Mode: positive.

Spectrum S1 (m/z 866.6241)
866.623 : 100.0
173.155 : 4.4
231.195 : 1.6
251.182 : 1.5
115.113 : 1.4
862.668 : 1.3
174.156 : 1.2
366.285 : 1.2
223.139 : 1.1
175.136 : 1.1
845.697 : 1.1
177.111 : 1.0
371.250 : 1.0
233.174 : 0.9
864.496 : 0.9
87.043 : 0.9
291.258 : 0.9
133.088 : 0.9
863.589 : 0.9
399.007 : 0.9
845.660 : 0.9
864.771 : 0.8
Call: By mass alone: 173.155 C10H21O2+, 87.043 C4H7O2+. tR 497 s.

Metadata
Source: Homo sapiens
Acquired on: maXis
Study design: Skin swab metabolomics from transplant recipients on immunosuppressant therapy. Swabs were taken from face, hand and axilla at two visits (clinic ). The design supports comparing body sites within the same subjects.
Sample: extract: methanol 100%; material: axilla skin swab; side: Right; time: clinic visit; treatment: immunosuppressant therapy after organ transplant; clinical group: transplant recipients, chronic illness; method: reverse phase C18, ESI positive, maXis Impact HD
Study: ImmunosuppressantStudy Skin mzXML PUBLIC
